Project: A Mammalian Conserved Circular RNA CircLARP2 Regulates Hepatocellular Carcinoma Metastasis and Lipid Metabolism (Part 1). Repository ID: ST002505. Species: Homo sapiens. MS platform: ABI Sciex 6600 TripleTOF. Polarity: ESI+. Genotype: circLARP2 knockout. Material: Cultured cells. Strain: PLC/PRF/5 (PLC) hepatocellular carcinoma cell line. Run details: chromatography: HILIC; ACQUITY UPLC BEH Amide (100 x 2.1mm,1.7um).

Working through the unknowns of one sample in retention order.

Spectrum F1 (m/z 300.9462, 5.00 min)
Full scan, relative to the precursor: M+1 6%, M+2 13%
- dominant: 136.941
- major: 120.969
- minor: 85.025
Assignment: Reads as salt cluster ion (C6H9O6Na2K2+). Estimated probability 0.97.

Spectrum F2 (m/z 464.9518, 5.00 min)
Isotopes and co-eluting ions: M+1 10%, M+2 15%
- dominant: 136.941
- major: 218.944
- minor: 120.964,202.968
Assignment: Likely inorganic or metal-containing ion. Estimated probability 0.80.

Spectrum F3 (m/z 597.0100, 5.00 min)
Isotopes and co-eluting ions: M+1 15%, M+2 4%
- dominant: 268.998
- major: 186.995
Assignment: Reads as salt cluster ion (C14H21O14Na8+). Estimated probability 0.89.

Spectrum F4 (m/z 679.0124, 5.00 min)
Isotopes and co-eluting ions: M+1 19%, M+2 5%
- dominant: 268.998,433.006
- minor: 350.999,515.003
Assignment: Reads as salt cluster ion (C16H24O16Na9+). Estimated probability 0.71.

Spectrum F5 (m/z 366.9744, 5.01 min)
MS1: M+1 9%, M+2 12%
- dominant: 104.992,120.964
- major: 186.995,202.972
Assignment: Reads as salt cluster ion (C6H12O10PNa4+). Estimated probability 0.93.

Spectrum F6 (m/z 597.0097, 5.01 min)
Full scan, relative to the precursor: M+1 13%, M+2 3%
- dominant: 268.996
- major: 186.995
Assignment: Reads as salt cluster ion (C14H21O14Na8+). Estimated probability 0.94.

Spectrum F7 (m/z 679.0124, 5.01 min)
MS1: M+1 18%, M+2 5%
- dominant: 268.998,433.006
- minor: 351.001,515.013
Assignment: Reads as salt cluster ion (C16H24O16Na9+). This scan alone may not settle the call. Estimated probability 0.69.

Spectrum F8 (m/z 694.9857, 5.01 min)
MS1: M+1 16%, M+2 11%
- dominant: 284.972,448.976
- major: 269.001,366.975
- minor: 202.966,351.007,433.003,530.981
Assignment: Likely inorganic or metal-containing ion. Estimated probability 0.80.

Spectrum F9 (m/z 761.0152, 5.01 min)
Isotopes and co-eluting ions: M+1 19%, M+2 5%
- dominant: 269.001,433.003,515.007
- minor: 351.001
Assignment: Reads as salt cluster ion (C18H27O18Na10+). Estimated probability 0.63.

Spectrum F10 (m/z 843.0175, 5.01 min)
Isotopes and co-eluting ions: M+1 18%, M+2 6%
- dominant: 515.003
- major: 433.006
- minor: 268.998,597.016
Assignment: Reads as salt cluster ion (C20H30O20Na11+). Estimated probability 0.88.

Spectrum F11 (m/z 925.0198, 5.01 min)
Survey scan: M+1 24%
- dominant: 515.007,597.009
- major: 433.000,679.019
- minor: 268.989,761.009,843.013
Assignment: Reads as salt cluster ion (C22H33O22Na12+). Estimated probability 0.77.

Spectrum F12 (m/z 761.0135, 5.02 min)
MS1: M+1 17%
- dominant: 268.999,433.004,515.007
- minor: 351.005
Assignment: Reads as salt cluster ion (C18H27O18Na10+). Estimated probability 0.63.

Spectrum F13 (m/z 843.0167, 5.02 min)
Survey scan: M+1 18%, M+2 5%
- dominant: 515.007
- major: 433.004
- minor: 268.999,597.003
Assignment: Reads as salt cluster ion (C20H30O20Na11+). Estimated probability 0.88.

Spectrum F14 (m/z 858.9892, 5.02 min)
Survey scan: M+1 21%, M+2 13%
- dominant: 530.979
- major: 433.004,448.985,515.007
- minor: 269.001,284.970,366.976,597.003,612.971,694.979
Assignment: Reads as salt cluster ion (C18H30O22PNa10+). Estimated probability 0.90.

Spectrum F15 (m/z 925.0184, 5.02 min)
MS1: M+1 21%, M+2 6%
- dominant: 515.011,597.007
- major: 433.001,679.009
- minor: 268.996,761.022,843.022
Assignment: Reads as salt cluster ion (C22H33O22Na12+). Estimated probability 0.77.

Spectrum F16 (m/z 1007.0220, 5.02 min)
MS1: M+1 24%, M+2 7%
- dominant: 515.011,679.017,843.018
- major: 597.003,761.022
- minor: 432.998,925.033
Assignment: Reads as salt cluster ion (C24H36O24Na13+). Estimated probability 0.92.

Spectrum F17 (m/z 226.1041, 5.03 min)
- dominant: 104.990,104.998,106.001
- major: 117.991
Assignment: Composition C9H17NNaO4+; not identified further. Another ion of the same compound would help confirm this.

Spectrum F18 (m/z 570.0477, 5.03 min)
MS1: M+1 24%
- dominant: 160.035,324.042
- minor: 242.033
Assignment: Formula candidates: C18H21NO18P+, score 0.12.

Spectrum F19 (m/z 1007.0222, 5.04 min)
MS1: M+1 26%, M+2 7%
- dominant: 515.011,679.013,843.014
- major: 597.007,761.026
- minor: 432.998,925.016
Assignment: Reads as salt cluster ion (C24H36O24Na13+). Estimated probability 0.92.
